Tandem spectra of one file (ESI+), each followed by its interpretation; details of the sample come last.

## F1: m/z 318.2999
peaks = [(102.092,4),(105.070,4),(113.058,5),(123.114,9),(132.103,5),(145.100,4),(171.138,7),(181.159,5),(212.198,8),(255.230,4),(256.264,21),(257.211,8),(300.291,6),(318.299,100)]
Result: Tentative composition C18H40NO3+. RT = 4.0 min

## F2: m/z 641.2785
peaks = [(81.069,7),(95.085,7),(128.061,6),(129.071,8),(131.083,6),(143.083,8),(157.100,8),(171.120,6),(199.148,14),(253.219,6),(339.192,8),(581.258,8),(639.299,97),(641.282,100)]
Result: Small ions: 157.100 C12H13+, 95.085 C7H11+, 81.069 C6H9+. Formula: undetermined. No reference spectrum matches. RT = 4.0 min

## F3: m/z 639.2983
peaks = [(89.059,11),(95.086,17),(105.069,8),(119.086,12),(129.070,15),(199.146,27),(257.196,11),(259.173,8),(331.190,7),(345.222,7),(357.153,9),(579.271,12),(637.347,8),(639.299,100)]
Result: Small ions: 129.070 C10H9+, 105.069 C8H9+, 89.059 C4H9O2+. Commonly read as 89.059 (polyethylene glycol unit), though other structures fit. Formula: undetermined. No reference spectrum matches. RT = 4.0 min

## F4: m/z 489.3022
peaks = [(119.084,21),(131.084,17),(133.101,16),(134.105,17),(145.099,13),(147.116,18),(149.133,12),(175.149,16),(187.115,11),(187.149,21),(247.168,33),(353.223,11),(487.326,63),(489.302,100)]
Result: Small ions: 147.116 C11H15+, 133.101 C10H13+, 131.084 C10H11+. Formula: undetermined. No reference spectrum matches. RT = 4.0 min

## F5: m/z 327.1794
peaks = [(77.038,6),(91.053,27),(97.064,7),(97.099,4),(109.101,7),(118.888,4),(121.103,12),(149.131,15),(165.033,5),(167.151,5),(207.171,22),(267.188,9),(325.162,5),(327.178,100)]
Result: Small ions: 149.131 C11H17+, 97.064 C6H9O+, 91.053 C7H7+, 77.038 C6H5+. Commonly read as 91.053 (benzyl or tropylium), though other structures fit. Formula: undetermined. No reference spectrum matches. RT = 4.2 min

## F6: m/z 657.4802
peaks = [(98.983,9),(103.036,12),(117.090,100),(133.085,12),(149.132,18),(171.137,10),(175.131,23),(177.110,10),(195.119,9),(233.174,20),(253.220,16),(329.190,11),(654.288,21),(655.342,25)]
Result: Tentatively PPG (11), CC(O)COC(C)COC(C)COC(C)COC(C)COC(C)COC(C)COC(C)COC(C)COC(C)COC(C)CO (C33H68O12, [M+H]+). This scan alone may not settle the call. RT = 4.0 min.
Ranked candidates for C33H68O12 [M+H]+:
65% PPG (11), CC(O)COC(C)COC(C)COC(C)COC(C)COC(C)COC(C)COC(C)COC(C)COC(C)COC(C)CO
35% something else
Assigned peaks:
233.174 C12H25O4+
171.137 C10H19O2+
149.132 C11H17+
133.085 C6H13O3+
117.090 C6H13O2+

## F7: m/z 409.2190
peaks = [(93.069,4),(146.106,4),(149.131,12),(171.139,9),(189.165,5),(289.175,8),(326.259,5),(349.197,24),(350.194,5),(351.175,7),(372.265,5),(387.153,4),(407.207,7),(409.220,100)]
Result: Tentative composition C20H34NaO7+. RT = 3.9 min.
Assigned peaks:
409.220 C20H34NaO7+ (precursor)
351.175 C17H28NaO6+ (loss of C3H6O)
349.197 C18H30NaO5+ (loss of C2H4O2)
289.175 C16H26NaO3+ (loss of C4H8O4)
149.131 C11H17+
93.069 C7H9+

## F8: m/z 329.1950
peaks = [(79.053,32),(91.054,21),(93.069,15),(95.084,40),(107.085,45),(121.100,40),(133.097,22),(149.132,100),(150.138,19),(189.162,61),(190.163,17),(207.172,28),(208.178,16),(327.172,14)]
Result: Tentative composition C17H29O6+. RT = 3.9 min.
Ranked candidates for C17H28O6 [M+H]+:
14% 2-(1-adamantylmethoxy)-6-(hydroxymethyl)oxane-3,4,5-triol, OCC1OC(OCC23CC4CC(CC(C4)C2)C3)C(O)C(O)C1O
4% C=C(C)C1CC=C(C)C(COC2OC(CO)C(O)C(O)C2O)C1
4% C=C(C)C1CC=C(CCOC2OC(CO)C(O)C(O)C2O)CC1
78% something else
Assigned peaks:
189.162 C14H21+ (loss of C3H8O6)
149.132 C11H17+ (loss of C6H12O6)
121.100 C9H13+
107.085 C8H11+
95.084 C7H11+
93.069 C7H9+
91.054 C7H7+
79.053 C6H7+

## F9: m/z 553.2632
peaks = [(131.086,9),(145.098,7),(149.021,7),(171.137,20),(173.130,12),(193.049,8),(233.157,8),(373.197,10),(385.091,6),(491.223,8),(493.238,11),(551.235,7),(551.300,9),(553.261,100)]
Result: Tentative composition C28H41O11+. RT = 3.9 min

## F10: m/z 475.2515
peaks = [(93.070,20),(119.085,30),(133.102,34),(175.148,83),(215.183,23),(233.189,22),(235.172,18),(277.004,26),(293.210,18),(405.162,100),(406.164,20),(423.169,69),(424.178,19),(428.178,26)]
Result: Small ions: 119.085 C9H11+, 93.070 C7H9+. Formula: undetermined. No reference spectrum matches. RT = 4.0 min

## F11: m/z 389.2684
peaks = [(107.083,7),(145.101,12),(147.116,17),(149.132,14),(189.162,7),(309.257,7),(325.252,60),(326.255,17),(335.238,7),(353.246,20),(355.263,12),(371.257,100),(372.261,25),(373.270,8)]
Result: [M+H]+ of C24H36O4; a weak lead is 3,12-Diketocholanic acid, CC(CCC(=O)O)C1CCC2C3CCC4CC(=O)CCC4(C)C3CC(=O)C12C or something close to it. Class: Steroids and steroid derivatives. RT = 3.9 min.
Ranked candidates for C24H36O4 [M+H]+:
32% 3,12-Diketocholanic acid, CC(CCC(=O)O)C1CCC2C3CCC4CC(=O)CCC4(C)C3CC(=O)C12C
5% 7,12-Dioxo-5beta-cholan-24-oic acid, CC(CCC(=O)O)C1CCC2C3C(=O)CC4CCCCC4(C)C3CC(=O)C12C
63% something else
Assigned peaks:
371.257 C24H35O3+ (loss of H2O)
353.246 C24H33O2+ (loss of 2 H2O)
325.252 C23H33O+ (loss of CH2O2 + H2O)
309.257 C23H33+ (loss of CH4O4)
189.162 C14H21+
149.132 C11H17+
147.116 C11H15+

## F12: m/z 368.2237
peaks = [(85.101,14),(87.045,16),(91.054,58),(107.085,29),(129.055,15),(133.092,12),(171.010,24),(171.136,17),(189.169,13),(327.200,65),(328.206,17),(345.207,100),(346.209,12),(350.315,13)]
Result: Small ions: 107.085 C8H11+, 91.054 C7H7+, 85.101 C6H13+. Commonly read as 91.054 (benzyl or tropylium), though other structures fit. Formula: undetermined. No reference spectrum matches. RT = 4.2 min

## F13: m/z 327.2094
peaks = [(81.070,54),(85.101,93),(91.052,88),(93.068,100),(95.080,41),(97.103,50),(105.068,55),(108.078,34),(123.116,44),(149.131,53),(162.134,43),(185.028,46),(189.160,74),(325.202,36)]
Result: Small ions: 123.116 C9H15+. Formula: undetermined. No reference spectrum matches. RT = 4.2 min

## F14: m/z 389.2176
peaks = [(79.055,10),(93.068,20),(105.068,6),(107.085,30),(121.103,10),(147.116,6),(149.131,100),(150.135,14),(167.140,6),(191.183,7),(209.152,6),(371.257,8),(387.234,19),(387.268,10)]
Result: Ion C19H33O8+, likely [M+H]+ of C19H32O8; structure open. This ion alone may not settle the call. RT = 3.9 min.
Assigned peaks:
209.152 C13H21O2+ (loss of C6H12O6)
149.131 C11H17+
147.116 C11H15+
107.085 C8H11+
105.068 C8H9+
93.068 C7H9+

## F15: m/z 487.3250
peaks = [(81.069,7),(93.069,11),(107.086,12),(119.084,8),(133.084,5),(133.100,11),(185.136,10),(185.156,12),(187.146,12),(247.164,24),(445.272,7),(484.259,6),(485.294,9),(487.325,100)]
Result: Small ions: 133.100 C10H13+, 119.084 C9H11+, 93.069 C7H9+, 81.069 C6H9+. Formula: undetermined. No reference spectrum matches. RT = 4.0 min

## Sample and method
Organism: Homo sapiens
MS platform: maXis
Preparation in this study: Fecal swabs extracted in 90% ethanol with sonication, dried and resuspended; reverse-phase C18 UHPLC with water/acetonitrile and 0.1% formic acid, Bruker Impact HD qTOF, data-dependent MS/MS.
Extract: 90% ethanol
Material: feces (swab extract)
Title: AMG 500 09202016
Tags: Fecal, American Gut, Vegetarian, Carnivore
